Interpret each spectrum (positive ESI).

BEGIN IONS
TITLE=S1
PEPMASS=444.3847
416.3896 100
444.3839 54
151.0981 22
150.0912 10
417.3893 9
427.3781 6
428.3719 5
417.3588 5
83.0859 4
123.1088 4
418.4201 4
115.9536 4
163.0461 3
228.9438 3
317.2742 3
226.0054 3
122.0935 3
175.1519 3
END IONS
Fragments: 416.3896 C28H50NO+, 150.0912 C9H12NO+, 83.0859 C6H11+. Tentative composition C29H50NO2+. Estimated probability 0.63. RT = 11.5 min

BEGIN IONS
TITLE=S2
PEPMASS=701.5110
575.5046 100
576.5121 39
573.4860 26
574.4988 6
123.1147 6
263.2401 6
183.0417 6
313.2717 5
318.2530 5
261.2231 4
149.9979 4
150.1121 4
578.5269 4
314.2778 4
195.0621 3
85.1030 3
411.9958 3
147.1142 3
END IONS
Fragment formulas: 575.5046 C37H67O4+, 573.4860 C37H65O4+, 183.0417 C5H12O5P+. Likely formula C39H73O8P ([M+H]+, ion C39H74O8P+). Class: Glycerophospholipids. Estimated probability 0.74. RT = 11.5 min.
Structure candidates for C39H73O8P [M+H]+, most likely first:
- 1-palmitoyl-2-linoleoyl-glycero-3-phosphoethanol, CCCCCC=CCC=CCCCCCCCC(=O)OC(COC(=O)CCCCCCCCCCCCCCC)COP(=O)(O)OCC 0.30
- CCCCCC=CCC=CCCCCCCCC(=O)OCC(COP(=O)(O)OCC)OC(=O)CCCCCCCCCCCCCCC 0.09
- not listed 0.61

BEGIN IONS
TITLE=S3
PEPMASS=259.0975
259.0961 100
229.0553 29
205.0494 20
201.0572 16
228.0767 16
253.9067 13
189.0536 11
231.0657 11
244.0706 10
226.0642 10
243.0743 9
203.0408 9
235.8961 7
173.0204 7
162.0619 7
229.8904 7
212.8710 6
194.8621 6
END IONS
Ion formula C15H15O4+; adduct and structure open. This scan alone may not settle the call. RT = 11.3 min

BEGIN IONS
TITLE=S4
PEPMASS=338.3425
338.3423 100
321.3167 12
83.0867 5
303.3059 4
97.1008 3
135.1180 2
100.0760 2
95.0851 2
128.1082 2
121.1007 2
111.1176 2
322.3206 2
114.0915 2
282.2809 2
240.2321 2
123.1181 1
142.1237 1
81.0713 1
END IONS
Peaks explained: 321.3167 C22H41O+, 303.3059 C22H39+, 83.0867 C6H11+. A weak lead: FA 22:1 amide, C22H43NO, [M+H]+. Estimated probability 0.51. RT = 11.4 min

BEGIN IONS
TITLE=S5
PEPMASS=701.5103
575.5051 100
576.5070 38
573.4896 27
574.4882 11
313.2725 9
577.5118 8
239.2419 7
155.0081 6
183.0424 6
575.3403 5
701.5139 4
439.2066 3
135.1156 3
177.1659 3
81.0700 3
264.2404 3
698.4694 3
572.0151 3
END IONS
Tentatively 1-palmitoyl-2-linoleoyl-glycero-3-phosphoethanol, CCCCCC=CCC=CCCCCCCCC(=O)OC(COC(=O)CCCCCCCCCCCCCCC)COP(=O)(O)OCC or a related isomer (C39H73O8P, [M+H]+). This ion alone may not settle the call. Estimated probability 0.59. RT = 11.5 min

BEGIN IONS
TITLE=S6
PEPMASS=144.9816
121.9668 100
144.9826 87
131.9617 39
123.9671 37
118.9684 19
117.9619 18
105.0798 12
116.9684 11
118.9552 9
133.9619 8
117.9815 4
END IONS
Reads as inorganic or metal-containing ion. Estimated probability 0.80. RT = 11.4 min

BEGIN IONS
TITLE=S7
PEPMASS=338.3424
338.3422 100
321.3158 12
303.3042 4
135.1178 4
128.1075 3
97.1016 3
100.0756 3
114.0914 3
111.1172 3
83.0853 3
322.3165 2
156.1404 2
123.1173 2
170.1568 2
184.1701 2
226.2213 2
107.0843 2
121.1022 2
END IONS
Main product ions: 321.3158 C22H41O+, 303.3042 C22H39+, 135.1178 C10H15+, 128.1075 C7H14NO+, 100.0756 C5H10NO+, 97.1016 C7H13+. A weak lead: FA 22:1 amide, C22H43NO, [M+H]+. Estimated probability 0.50. RT = 11.4 min

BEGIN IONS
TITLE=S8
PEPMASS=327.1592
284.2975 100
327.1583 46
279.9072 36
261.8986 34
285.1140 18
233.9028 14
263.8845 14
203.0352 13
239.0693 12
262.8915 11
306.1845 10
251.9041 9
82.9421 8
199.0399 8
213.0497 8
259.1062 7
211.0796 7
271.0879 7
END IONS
Peaks explained: 285.1140 C17H17O4+, 203.0352 C11H7O4+, 199.0399 C12H7O3+. Tentative composition C20H23O4+. Much of the strong signal is not assigned to this ion. RT = 11.5 min

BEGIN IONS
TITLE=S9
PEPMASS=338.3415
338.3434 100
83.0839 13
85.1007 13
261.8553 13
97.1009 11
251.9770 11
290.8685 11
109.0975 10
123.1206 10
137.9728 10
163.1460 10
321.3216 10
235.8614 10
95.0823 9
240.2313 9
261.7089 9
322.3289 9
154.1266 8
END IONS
Ion formula C22H44NO+; adduct and structure open. This scan alone may not settle the call. RT = 11.4 min

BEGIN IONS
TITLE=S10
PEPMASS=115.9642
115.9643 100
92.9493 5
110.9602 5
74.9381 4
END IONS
Reads as inorganic or metal-containing ion. Estimated probability 0.80. RT = 11.5 min

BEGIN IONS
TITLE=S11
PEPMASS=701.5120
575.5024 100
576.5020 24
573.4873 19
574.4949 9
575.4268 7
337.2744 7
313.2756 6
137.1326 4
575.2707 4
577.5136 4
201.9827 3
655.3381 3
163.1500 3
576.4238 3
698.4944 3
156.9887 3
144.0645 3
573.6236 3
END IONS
Peaks explained: 575.5024 C37H67O4+, 573.4873 C37H65O4+, 337.2744 C21H37O3+, 313.2756 C19H37O3+. Likely formula C39H73O8P ([M+H]+, ion C39H74O8P+). Class: Glycerophospholipids. Estimated probability 0.74. RT = 11.5 min.
Structure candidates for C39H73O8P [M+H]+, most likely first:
- 1-palmitoyl-2-linoleoyl-glycero-3-phosphoethanol, CCCCCC=CCC=CCCCCCCCC(=O)OC(COC(=O)CCCCCCCCCCCCCCC)COP(=O)(O)OCC 0.30
- CCCCCC=CCC=CCCCCCCCC(=O)OCC(COP(=O)(O)OCC)OC(=O)CCCCCCCCCCCCCCC 0.09
- not listed 0.61

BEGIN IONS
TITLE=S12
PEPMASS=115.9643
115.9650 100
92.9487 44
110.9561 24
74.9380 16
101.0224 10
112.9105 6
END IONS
Reads as inorganic or metal-containing ion. Estimated probability 0.65. RT = 11.3 min

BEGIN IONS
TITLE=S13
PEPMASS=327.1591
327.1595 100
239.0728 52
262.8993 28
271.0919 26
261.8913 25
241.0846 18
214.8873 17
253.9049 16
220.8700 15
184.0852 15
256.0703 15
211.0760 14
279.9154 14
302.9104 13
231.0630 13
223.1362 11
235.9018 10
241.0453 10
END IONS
Tentative composition C20H23O4+. Much of the strong signal is not assigned to this ion. RT = 11.3 min

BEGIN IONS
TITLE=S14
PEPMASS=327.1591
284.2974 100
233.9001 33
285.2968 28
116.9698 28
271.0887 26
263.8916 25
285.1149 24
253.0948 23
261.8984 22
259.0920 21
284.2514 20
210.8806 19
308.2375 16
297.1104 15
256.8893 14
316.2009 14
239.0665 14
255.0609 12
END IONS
Tentative composition C20H23O4+. This scan alone may not settle the call. Much of the strong signal is not assigned to this ion. RT = 11.4 min

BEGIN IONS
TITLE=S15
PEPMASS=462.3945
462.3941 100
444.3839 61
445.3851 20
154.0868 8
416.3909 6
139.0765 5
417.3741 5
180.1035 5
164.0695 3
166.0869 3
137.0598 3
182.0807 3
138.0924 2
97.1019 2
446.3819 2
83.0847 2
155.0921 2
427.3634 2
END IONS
Tentative composition C29H52NO3+. This scan alone may not settle the call. Estimated probability 0.81. RT = 11.4 min

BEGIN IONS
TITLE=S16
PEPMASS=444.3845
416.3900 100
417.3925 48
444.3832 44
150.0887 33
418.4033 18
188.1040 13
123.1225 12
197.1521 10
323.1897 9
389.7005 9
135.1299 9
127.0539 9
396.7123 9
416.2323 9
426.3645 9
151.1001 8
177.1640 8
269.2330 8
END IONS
Fragments: 416.3900 C28H50NO+, 127.0539 C10H7+. Tentative composition C29H50NO2+. RT = 11.5 min

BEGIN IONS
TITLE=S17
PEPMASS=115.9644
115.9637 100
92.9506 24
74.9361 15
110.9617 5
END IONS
Reads as inorganic or metal-containing ion. Estimated probability 0.80. RT = 11.3 min

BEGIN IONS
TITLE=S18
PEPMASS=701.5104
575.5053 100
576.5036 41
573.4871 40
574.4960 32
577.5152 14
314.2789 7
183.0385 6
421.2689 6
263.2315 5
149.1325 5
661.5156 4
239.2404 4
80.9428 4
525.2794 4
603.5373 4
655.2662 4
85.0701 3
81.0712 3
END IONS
Fragment formulas: 575.5053 C37H67O4+, 573.4871 C37H65O4+, 149.1325 C11H17+. Likely formula C39H73O8P ([M+H]+, ion C39H74O8P+). Class: Glycerophospholipids. Estimated probability 0.75. RT = 11.4 min.
Structure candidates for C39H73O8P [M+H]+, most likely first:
- 1-palmitoyl-2-linoleoyl-glycero-3-phosphoethanol, CCCCCC=CCC=CCCCCCCCC(=O)OC(COC(=O)CCCCCCCCCCCCCCC)COP(=O)(O)OCC 0.30
- CCCCCC=CCC=CCCCCCCCC(=O)OCC(COP(=O)(O)OCC)OC(=O)CCCCCCCCCCCCCCC 0.09
- not listed 0.61

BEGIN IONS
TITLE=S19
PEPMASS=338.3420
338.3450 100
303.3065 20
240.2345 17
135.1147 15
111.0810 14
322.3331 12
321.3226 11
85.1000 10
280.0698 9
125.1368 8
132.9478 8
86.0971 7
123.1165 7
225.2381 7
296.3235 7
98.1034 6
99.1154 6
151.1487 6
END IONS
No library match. No confident formula. By mass alone: 123.1165 C9H15+, 111.0810 C7H11O+, 86.0971 C5H12N+. Possible markers: 86.0971 (leucine or isoleucine immonium). RT = 11.3 min

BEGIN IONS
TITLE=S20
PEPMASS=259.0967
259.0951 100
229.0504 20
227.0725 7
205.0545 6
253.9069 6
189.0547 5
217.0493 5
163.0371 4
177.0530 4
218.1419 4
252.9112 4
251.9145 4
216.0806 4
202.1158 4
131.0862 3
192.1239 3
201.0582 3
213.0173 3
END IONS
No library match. No confident formula. Mass differences fit C3H6 to 217.0493. By mass alone: 131.0862 C10H11+. RT = 11.4 min

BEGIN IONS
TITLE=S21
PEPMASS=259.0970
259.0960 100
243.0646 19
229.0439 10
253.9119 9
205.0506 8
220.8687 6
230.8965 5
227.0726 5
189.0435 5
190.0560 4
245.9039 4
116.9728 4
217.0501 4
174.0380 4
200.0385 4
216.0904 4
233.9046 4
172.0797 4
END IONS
Peaks explained: 243.0646 C14H11O4+, 205.0506 C11H9O4+. Tentative composition C15H15O4+. RT = 11.4 min

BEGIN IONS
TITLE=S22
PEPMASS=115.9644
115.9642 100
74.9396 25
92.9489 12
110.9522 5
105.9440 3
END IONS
Reads as inorganic or metal-containing ion. Estimated probability 0.65. RT = 11.5 min

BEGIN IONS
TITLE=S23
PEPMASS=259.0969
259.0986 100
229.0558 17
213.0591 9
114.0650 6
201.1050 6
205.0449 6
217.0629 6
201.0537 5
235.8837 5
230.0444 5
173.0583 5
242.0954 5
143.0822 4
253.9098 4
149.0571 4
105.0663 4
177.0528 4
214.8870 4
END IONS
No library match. No confident formula. By mass alone: 105.0663 C3H9N2O2+. RT = 11.3 min

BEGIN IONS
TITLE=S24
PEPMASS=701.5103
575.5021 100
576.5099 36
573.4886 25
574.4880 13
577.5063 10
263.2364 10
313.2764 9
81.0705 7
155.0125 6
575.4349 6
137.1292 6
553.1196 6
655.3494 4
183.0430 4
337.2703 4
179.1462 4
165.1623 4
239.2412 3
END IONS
Peaks explained: 575.5021 C37H67O4+, 573.4886 C37H65O4+, 263.2364 C18H31O+, 183.0430 C5H12O5P+, 81.0705 C6H9+. Likely formula C39H73O8P ([M+H]+, ion C39H74O8P+). Class: Glycerophospholipids. Estimated probability 0.74. RT = 11.4 min.
Structure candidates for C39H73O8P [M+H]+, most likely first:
- 1-palmitoyl-2-linoleoyl-glycero-3-phosphoethanol, CCCCCC=CCC=CCCCCCCCC(=O)OC(COC(=O)CCCCCCCCCCCCCCC)COP(=O)(O)OCC 0.30
- CCCCCC=CCC=CCCCCCCCC(=O)OCC(COP(=O)(O)OCC)OC(=O)CCCCCCCCCCCCCCC 0.09
- not listed 0.61

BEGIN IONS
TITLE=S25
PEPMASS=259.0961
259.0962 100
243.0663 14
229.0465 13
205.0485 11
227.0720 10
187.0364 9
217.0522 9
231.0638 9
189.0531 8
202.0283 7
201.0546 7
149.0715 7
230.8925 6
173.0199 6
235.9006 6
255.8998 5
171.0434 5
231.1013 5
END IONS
Fragment formulas: 243.0663 C14H11O4+, 201.0546 C12H9O3+, 171.0434 C11H7O2+. Tentative composition C15H15O4+. RT = 11.3 min

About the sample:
Organism: Citrus sinensis
Acquired on: maXis 4G
Preparation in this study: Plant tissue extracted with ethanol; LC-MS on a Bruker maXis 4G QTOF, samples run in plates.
Genotype: rootstock: Swingle
Health: Unclassified
Strain: Valencia
Material: Leaf
Hlb disease rating: 2.5
Title: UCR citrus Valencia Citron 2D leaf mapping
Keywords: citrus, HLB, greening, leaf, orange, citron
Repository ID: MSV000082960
